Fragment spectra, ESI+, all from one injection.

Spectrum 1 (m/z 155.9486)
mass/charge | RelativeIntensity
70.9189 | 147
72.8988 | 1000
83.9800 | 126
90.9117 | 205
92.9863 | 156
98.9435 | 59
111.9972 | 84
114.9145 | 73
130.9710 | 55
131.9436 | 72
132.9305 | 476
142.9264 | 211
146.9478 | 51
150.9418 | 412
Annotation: Reads as inorganic or metal-containing ion. Estimated probability 0.80. Observed at 9.5 min.

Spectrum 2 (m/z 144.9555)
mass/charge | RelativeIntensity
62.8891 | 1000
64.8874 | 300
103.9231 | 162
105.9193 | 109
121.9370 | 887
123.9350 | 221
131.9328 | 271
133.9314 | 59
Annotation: Reads as inorganic or metal-containing ion. Estimated probability 0.80. Observed at 9.2 min.

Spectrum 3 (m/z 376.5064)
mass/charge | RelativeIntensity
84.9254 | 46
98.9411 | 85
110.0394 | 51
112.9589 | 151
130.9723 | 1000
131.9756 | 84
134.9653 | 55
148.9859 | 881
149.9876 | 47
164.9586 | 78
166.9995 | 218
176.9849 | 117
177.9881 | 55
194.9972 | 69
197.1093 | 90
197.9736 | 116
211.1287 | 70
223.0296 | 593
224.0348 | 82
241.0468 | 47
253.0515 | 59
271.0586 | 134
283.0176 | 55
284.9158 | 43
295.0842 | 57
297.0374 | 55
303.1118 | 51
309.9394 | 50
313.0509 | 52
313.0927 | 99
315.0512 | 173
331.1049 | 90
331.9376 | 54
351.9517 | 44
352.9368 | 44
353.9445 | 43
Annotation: Reads as inorganic or metal-containing ion. This scan alone may not settle the call. Estimated probability 0.76. Observed at 9.6 min.

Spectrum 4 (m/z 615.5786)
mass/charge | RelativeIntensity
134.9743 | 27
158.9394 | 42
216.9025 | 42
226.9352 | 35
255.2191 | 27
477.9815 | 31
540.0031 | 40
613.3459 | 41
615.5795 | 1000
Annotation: Reads as inorganic or metal-containing ion. Estimated probability 0.80. Observed at 9.1 min.

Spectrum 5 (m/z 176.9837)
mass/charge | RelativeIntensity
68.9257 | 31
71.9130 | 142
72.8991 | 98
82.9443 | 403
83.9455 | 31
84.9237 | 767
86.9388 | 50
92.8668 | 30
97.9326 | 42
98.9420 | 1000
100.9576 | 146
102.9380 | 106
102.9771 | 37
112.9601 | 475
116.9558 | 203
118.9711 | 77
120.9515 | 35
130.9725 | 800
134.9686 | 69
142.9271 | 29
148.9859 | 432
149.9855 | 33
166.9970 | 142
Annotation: Reads as inorganic or metal-containing ion. Estimated probability 0.80. Observed at 9.5 min.

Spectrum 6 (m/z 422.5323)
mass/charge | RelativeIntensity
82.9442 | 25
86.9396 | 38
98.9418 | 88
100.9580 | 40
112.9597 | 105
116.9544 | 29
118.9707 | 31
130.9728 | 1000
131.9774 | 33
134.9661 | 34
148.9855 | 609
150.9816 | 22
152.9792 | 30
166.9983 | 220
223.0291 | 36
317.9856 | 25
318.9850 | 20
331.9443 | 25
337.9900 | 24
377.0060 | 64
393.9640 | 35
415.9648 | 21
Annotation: Reads as inorganic or metal-containing ion. Estimated probability 0.80. Observed at 9.7 min.

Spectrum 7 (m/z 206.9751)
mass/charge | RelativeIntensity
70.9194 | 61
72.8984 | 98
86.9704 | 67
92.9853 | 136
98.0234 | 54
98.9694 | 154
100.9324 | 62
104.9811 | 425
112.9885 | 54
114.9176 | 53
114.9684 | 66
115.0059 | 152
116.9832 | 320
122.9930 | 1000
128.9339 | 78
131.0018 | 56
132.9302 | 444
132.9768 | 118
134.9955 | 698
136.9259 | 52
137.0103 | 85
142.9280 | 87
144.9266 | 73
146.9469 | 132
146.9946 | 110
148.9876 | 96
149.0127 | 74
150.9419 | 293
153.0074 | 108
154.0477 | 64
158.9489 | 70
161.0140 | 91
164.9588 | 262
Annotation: Reads as inorganic or metal-containing ion. Estimated probability 0.80. Observed at 10.0 min.

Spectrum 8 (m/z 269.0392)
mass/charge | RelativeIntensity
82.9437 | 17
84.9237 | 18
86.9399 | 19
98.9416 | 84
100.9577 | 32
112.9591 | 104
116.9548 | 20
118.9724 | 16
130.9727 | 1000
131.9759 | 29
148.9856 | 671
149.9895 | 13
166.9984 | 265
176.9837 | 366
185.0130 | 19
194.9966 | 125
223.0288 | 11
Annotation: Reads as inorganic or metal-containing ion. Estimated probability 0.80. Observed at 9.5 min.

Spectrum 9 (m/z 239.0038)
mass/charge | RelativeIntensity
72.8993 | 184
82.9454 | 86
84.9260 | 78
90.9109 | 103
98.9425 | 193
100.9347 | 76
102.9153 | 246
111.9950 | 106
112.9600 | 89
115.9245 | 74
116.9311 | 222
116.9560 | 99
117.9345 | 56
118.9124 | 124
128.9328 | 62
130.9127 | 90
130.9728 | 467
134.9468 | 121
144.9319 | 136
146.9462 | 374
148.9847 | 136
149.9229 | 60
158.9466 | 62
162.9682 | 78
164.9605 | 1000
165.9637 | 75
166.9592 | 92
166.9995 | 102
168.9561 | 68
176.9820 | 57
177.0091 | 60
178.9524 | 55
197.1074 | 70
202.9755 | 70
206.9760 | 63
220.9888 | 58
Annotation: Reads as inorganic or metal-containing ion. Estimated probability 0.80. Observed at 9.8 min.

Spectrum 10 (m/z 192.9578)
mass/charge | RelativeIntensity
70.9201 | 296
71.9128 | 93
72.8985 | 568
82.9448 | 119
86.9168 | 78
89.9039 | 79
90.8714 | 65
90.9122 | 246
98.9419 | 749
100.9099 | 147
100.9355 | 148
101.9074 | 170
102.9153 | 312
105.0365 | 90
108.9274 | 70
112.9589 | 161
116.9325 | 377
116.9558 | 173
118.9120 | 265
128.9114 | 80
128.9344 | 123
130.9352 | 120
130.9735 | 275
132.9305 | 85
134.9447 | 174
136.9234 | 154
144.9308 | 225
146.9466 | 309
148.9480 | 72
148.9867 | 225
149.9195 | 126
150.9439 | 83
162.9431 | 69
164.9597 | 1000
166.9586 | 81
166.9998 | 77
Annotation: Reads as inorganic or metal-containing ion. Estimated probability 0.80. Observed at 9.6 min.

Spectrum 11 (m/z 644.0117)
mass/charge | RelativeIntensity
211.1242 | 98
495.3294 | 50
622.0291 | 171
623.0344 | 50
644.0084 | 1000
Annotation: Reads as inorganic or metal-containing ion. This scan alone may not settle the call. Estimated probability 0.78. Observed at 9.6 min.

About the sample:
Sample origin: Staphylococcus sp.
MS platform: impact HD
Extract: SPE HLB, 100% MeOH elution
Medium: TSB
Material: culture extract of skin isolate
Setting: human skin isolate
Dataset: Human Skin Microbiome Isolates
Tags: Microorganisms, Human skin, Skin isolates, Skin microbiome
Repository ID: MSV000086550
